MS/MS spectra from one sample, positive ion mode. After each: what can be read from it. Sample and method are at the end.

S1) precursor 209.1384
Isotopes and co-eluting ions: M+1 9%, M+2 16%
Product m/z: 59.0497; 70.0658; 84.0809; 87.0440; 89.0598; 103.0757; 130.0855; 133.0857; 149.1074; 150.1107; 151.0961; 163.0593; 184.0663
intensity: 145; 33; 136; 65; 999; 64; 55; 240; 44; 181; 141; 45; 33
By mass alone: 103.0757 C5H11O2+, 89.0598 C4H9O2+, 84.0809 C5H10N+, 59.0497 C3H7O+. Commonly read as 89.0598 (polyethylene glycol unit), though other structures fit. Formula: undetermined. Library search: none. Observed at 4.5 min. Energy setting: 30.

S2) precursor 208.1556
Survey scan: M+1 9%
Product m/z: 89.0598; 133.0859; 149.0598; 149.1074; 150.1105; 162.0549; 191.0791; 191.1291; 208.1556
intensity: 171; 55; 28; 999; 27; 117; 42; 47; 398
Ion formula probably C10H18N5+. This spectrum alone may not be enough to confirm it. Observed at 4.5 min. Energy setting: 30.
Peak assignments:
  208.1556 C10H18N5+ precursor
  191.1291 C10H15N4+ loss of NH3
  149.1074 C9H13N2+ loss of CH5N3
Chance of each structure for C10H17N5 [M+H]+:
  2-[4-(pyridin-2-ylamino)butyl]guanidine, NC(N)=NCCCCNc1ccccn1, p=12%
  not listed, p=88%

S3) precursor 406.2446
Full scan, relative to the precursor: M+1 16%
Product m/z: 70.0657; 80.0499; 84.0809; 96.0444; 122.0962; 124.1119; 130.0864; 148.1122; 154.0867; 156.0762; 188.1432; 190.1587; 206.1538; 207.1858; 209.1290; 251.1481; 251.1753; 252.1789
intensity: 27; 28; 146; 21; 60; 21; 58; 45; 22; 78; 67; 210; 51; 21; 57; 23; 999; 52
Ion formula probably C20H32N5O4+. Observed at 4.5 min. Energy setting: 30.
Peak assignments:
  251.1753 C14H23N2O2+ loss of C6H9N3O2
  209.1290 C11H17N2O2+ loss of C9H15N3O2
  206.1538 C13H20NO+
  190.1587 C13H20N+
  188.1432 C13H18N+
  156.0762 C6H10N3O2+
  148.1122 C10H14N+
  130.0864 C6H12NO2+
  122.0962 C8H12N+
  84.0809 C5H10N+

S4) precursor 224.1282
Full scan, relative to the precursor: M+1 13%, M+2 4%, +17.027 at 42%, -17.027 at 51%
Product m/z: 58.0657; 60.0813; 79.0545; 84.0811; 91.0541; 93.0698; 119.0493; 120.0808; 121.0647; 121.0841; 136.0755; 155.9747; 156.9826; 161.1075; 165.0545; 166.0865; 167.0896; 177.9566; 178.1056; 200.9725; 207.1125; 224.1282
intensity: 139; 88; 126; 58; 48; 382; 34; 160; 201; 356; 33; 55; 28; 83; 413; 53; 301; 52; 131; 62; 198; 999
The ion is C12H18NO3+. A better scan would help confirm this. Observed at 4.5 min. Energy setting: 30.
Peak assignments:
  224.1282 C12H18NO3+ precursor
  166.0865 C9H12NO2+ loss of C3H6O
  165.0545 C9H9O3+ loss of C3H9N
  136.0755 C8H10NO+ loss of C4H8O2
  121.0647 C8H9O+ loss of C4H9NO2
  120.0808 C8H10N+ loss of C4H8O3
  119.0493 C8H7O+ loss of C4H11NO2
  93.0698 C7H9+ loss of C5H9NO3
  91.0541 C7H7+ loss of C5H11NO3
  84.0811 C5H10N+ loss of C7H8O3
  79.0545 C6H7+ loss of C6H11NO3
  60.0813 C3H10N+ loss of C9H8O3
  58.0657 C3H8N+ loss of C9H10O3

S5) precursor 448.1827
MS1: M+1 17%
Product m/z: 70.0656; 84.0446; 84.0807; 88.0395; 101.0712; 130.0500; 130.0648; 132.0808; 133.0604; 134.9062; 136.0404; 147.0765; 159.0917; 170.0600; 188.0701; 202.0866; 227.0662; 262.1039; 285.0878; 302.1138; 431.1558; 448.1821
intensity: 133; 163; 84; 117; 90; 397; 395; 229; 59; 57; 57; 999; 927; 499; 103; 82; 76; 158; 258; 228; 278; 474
Likely NC(=O)CCC(NC(=O)C(CC(=O)O)NC(=O)C(N)Cc1c[nH]c2ccccc12)C(=O)O or a close isomer (C20H25N5O7, [M+H]+). Observed at 4.5 min. Energy setting: 30.
Peak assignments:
  448.1821 C20H26N5O7+ precursor
  431.1558 C20H23N4O7+ loss of NH3
  302.1138 C15H16N3O4+ loss of C5H10N2O3
  285.0878 C15H13N2O4+ loss of C5H13N3O3
  262.1039 C9H16N3O6+ loss of C11H10N2O
  227.0662 C9H11N2O5+
  202.0866 C12H12NO2+
  188.0701 C11H10NO2+
  170.0600 C11H8NO+
  159.0917 C10H11N2+
  147.0765 C5H11N2O3+
  133.0604 C4H9N2O3+
  132.0808 C9H10N+
  130.0648 C9H8N+
  130.0500 C5H8NO3+
  101.0712 C4H9N2O+
  88.0395 C3H6NO2+
  84.0807 C5H10N+
  84.0446 C4H6NO+
  70.0656 C4H8N+
Chance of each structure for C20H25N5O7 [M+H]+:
  NC(=O)CCC(NC(=O)C(CC(=O)O)NC(=O)C(N)Cc1c[nH]c2ccccc12)C(=O)O, p=71%
  not listed, p=29%

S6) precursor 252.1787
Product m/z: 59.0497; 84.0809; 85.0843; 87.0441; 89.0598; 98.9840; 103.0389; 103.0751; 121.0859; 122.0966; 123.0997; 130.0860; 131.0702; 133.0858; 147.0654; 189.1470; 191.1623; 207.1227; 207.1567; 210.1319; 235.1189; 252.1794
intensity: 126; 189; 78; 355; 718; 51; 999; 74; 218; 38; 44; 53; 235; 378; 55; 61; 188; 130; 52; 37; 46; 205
By mass alone: 121.0859 C5H13O3+, 103.0751 C5H11O2+, 89.0598 C4H9O2+, 84.0809 C5H10N+. Commonly read as 89.0598 (polyethylene glycol unit), 84.0809 (lysine or pipecolate immonium), though other structures fit. Formula: undetermined. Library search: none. Observed at 4.5 min. Energy setting: 30.

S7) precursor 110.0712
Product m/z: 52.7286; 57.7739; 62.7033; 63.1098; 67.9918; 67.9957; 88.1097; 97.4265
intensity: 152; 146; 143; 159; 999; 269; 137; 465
Ion formula probably C5H8N3+. Much of the strong signal is not assigned to this ion. The spectrum may be mixed. Observed at 4.6 min. Energy setting: 30.

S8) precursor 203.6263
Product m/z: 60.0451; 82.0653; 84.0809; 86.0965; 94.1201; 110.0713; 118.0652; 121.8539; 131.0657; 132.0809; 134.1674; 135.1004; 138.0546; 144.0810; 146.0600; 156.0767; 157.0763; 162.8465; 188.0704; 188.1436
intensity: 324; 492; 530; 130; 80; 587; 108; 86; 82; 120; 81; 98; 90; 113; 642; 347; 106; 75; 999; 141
Formula: undetermined. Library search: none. The spectrum may be mixed. Observed at 4.6 min. Energy setting: 30.

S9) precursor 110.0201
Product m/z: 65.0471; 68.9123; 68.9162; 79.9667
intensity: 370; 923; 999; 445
Reads as inorganic or metal-containing ion. Observed at 4.6 min. Energy setting: 30.

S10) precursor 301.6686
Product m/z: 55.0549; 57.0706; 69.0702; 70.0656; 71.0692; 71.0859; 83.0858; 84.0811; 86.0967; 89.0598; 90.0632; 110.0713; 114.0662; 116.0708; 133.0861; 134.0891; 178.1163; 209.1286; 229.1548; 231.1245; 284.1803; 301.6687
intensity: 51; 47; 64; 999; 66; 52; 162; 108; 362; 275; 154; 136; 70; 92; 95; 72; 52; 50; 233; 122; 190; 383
By mass alone: 89.0598 C4H9O2+, 86.0967 C5H12N+, 84.0811 C5H10N+, 83.0858 C6H11+, 71.0859 C5H11+, 70.0656 C4H8N+, 69.0702 C5H9+, 55.0549 C4H7+. Commonly read as 89.0598 (polyethylene glycol unit), 86.0967 (leucine or isoleucine immonium), 70.0656 (proline immonium), though other structures fit. Formula: undetermined. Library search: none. The spectrum may be mixed. Observed at 4.7 min. Energy setting: 30.

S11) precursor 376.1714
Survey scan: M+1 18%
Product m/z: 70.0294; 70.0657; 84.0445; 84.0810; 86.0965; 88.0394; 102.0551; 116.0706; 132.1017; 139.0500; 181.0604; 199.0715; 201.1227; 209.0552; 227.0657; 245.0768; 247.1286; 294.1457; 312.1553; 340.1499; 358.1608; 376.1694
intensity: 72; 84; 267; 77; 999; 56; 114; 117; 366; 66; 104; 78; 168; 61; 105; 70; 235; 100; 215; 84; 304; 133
[M+H]+ of C15H25N3O8; a weak lead is Glu-Asp-Ile, CCC(C)C(NC(=O)C(CC(=O)O)NC(=O)C(N)CCC(=O)O)C(=O)O or something close to it. Observed at 4.8 min. Energy setting: 30.
Peak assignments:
  376.1694 C15H26N3O8+ precursor
  358.1608 C15H24N3O7+ loss of H2O
  340.1499 C15H22N3O6+ loss of 2 H2O
  312.1553 C14H22N3O5+ loss of CH2O2 + H2O
  294.1457 C14H20N3O4+ loss of CH6O4
  247.1286 C10H19N2O5+ loss of C5H7NO3
  245.0768 C9H13N2O6+ loss of C6H13NO2
  227.0657 C9H11N2O5+ loss of C6H15NO3
  201.1227 C9H17N2O3+ loss of C6H9NO5
  199.0715 C8H11N2O4+ loss of C7H15NO4
  181.0604 C8H9N2O3+ loss of C7H17NO5
  139.0500 C6H7N2O2+
  132.1017 C6H14NO2+
  116.0706 C5H10NO2+
  102.0551 C4H8NO2+
  88.0394 C3H6NO2+
  86.0965 C5H12N+
  84.0810 C5H10N+
  84.0445 C4H6NO+
  70.0657 C4H8N+
  70.0294 C3H4NO+
Chance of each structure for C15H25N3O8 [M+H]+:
  Glu-Asp-Ile, CCC(C)C(NC(=O)C(CC(=O)O)NC(=O)C(N)CCC(=O)O)C(=O)O, p=28%
  Glu-Asp-Leu, CC(C)CC(NC(=O)C(CC(=O)O)NC(=O)C(N)CCC(=O)O)C(=O)O, p=5%
  not listed, p=67%

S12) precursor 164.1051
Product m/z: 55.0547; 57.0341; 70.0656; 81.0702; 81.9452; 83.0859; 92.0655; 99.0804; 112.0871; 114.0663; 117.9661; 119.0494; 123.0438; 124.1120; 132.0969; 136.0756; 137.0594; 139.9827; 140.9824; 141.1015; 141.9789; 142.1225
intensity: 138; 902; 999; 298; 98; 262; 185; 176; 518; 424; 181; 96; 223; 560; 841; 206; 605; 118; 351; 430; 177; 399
By mass alone: 136.0756 C8H10NO+, 124.1120 C8H14N+, 112.0871 C5H10N3+, 99.0804 C6H11O+, 83.0859 C6H11+, 81.0702 C6H9+, 70.0656 C4H8N+, 57.0341 C3H5O+, 55.0547 C4H7+. Commonly read as 136.0756 (tyrosine immonium), 70.0656 (proline immonium), though other structures fit. Formula: undetermined. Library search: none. Observed at 4.8 min. Energy setting: 30.

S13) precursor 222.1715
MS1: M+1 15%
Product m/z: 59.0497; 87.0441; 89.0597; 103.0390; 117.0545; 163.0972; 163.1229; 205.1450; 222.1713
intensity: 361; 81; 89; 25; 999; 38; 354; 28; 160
Ion formula probably C11H20N5+. This spectrum alone may not be enough to confirm it. Much of the strong signal is not assigned to this ion. Observed at 5.0 min. Energy setting: 30.

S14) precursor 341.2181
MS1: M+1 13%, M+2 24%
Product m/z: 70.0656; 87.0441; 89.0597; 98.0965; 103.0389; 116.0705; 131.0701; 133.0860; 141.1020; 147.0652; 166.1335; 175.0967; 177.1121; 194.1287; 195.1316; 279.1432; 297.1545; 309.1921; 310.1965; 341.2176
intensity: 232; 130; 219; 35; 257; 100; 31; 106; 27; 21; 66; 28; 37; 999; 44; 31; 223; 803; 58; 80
Ion formula probably C16H29N4O4+. Observed at 5.1 min. Energy setting: 30.
Peak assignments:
  341.2176 C16H29N4O4+ precursor
  309.1921 C15H25N4O3+ loss of CH4O
  297.1545 C13H21N4O4+ loss of C3H8
  194.1287 C10H16N3O+ loss of C6H13NO3
  166.1335 C9H16N3+ loss of C7H13NO4
  116.0705 C5H10NO2+
  103.0389 C4H7O3+
  87.0441 C4H7O2+
  70.0656 C4H8N+

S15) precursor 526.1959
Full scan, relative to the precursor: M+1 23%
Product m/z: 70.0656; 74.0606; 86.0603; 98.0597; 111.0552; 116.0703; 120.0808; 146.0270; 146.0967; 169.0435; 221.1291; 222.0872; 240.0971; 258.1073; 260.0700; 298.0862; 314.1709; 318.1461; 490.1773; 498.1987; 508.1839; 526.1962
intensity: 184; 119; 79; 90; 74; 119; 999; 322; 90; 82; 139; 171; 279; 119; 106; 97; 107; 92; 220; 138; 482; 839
Losses from the precursor: H2O to 508.1839. Formula candidates: C23H25FN9O5+, score 0.87; C22H32N5O8S+, score 0.12. If right, neutral C23H24FN9O5, [M+H]+. Assuming C23H25FN9O5+: fragments: 508.1839 C23H23FN9O4+, 498.1987 C22H25FN9O4+, 222.0872 C10H12N3O3+, 120.0808 C8H10N+, 116.0703 C5H10NO2+, 111.0552 C5H7N2O+, 98.0597 C5H8NO+, 86.0603 C4H8NO+, 74.0606 C3H8NO+, 70.0656 C4H8N+. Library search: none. Observed at 5.1 min. Energy setting: 30.

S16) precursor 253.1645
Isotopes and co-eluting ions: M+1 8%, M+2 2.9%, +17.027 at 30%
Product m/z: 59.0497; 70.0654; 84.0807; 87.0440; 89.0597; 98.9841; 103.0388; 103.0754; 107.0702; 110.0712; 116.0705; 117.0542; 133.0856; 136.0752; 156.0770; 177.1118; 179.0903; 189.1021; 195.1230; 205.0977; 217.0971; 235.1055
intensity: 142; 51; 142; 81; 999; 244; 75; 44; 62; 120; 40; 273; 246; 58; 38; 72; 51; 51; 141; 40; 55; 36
By mass alone: 110.0712 C5H8N3+, 107.0702 C4H11O3+, 89.0597 C4H9O2+, 84.0807 C5H10N+, 70.0654 C4H8N+, 59.0497 C3H7O+. Commonly read as 89.0597 (polyethylene glycol unit), though other structures fit. Formula: undetermined. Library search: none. Observed at 5.1 min. Energy setting: 30.

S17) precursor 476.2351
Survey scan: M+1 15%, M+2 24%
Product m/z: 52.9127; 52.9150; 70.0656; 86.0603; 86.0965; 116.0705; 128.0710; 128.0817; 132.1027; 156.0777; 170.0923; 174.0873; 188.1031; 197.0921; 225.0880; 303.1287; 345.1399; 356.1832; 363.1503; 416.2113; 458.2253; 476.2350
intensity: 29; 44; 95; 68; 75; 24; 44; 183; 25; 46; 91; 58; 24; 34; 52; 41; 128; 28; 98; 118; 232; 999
Losses from the precursor: H2O to 458.2253. By mass alone: 174.0873 C6H12N3O3+, 170.0923 C7H12N3O2+, 128.0817 C5H10N3O+, 128.0710 C6H10NO2+, 116.0705 C5H10NO2+, 86.0965 C5H12N+, 86.0603 C4H8NO+, 70.0656 C4H8N+. Commonly read as 86.0965 (leucine or isoleucine immonium), 70.0656 (proline immonium), though other structures fit. Formula candidates: C19H34N5O9+, score 0.18. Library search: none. Observed at 5.1 min. Energy setting: 30.

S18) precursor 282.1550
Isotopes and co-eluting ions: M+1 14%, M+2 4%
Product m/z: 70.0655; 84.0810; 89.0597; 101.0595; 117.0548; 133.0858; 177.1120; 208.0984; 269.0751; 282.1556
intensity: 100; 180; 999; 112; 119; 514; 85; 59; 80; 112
Ion C11H24NO7+, likely [M+H]+ of C11H23NO7; structure open. Observed at 5.2 min. Energy setting: 30.
Peak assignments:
  282.1556 C11H24NO7+ precursor
  177.1120 C8H17O4+ loss of C3H7NO3
  117.0548 C5H9O3+ loss of C6H15NO4
  101.0595 C5H9O2+ loss of C6H15NO5
  89.0597 C4H9O2+ loss of C7H15NO5
  84.0810 C5H10N+ loss of C6H14O7
  70.0655 C4H8N+
Chance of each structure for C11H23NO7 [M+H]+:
  NC(=O)OCCOCCOCCOCCOCCO, p=19%
  not listed, p=81%

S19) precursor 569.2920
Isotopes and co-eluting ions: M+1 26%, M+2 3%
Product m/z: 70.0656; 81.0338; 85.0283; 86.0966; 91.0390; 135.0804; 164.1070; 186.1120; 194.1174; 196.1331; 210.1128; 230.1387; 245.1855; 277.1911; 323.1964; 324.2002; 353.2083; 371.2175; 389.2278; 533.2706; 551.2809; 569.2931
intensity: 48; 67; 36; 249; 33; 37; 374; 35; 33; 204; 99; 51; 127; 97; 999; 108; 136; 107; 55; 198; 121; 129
Losses from the precursor: H2O to 551.2809, 2 H2O to 533.2706, C12H20O10 to 245.1855. By mass alone: 164.1070 C10H14NO+, 86.0966 C5H12N+, 81.0338 C5H5O+. Commonly read as 86.0966 (leucine or isoleucine immonium), though other structures fit. Formula: undetermined. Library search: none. Observed at 5.2 min. Energy setting: 30.

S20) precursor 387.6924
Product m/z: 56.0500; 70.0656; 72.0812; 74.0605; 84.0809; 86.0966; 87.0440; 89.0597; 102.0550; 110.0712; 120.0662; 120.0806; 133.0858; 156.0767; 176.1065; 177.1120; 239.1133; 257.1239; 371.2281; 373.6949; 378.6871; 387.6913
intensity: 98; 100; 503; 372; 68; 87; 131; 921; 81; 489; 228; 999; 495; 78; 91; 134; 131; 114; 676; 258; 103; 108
By mass alone: 156.0767 C6H10N3O2+, 120.0806 C8H10N+, 110.0712 C5H8N3+, 102.0550 C4H8NO2+, 89.0597 C4H9O2+, 87.0440 C4H7O2+, 86.0966 C5H12N+, 84.0809 C5H10N+, 74.0605 C3H8NO+, 72.0812 C4H10N+, 70.0656 C4H8N+, 56.0500 C3H6N+. Commonly read as 120.0806 (phenylalanine immonium), 110.0712 (histidine immonium), 89.0597 (polyethylene glycol unit), though other structures fit. Formula: undetermined. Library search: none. The spectrum may be mixed. Observed at 5.3 min. Energy setting: 30.

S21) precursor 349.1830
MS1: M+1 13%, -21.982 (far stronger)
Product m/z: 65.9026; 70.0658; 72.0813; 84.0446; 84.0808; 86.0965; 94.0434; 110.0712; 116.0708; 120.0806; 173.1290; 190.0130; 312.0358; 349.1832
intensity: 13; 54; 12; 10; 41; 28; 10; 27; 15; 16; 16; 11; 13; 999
By mass alone: 120.0806 C8H10N+, 116.0708 C5H10NO2+, 110.0712 C5H8N3+, 86.0965 C5H12N+, 84.0808 C5H10N+, 84.0446 C4H6NO+, 72.0813 C4H10N+, 70.0658 C4H8N+. Commonly read as 120.0806 (phenylalanine immonium), 110.0712 (histidine immonium), 86.0965 (leucine or isoleucine immonium), though other structures fit. Formula: undetermined. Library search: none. Observed at 5.4 min. Energy setting: 30.

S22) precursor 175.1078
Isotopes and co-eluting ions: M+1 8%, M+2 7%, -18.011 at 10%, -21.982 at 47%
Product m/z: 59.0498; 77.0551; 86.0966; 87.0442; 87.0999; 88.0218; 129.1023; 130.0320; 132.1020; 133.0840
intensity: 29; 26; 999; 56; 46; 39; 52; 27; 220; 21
[M+H]+ of C7H14N2O3; a weak lead is 2-(carbamoylamino)-3-methylpentanoic acid, CCC(C)C(NC(N)=O)C(=O)O or something close to it. Observed at 5.7 min. Energy setting: 30.
Peak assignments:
  132.1020 C6H14NO2+ loss of HNCO
  129.1023 C6H13N2O+ loss of CH2O2
  87.0442 C4H7O2+ loss of C3H8N2O
  86.0966 C5H12N+ loss of C2H3NO3
Chance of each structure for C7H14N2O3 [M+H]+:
  2-(carbamoylamino)-3-methylpentanoic acid, CCC(C)C(NC(N)=O)C(=O)O, p=40%
  CC(C)CC(NC(N)=O)C(=O)O, p=4%
  not listed, p=56%

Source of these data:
Instrument: Thermo Scientific Q Exactive Plus
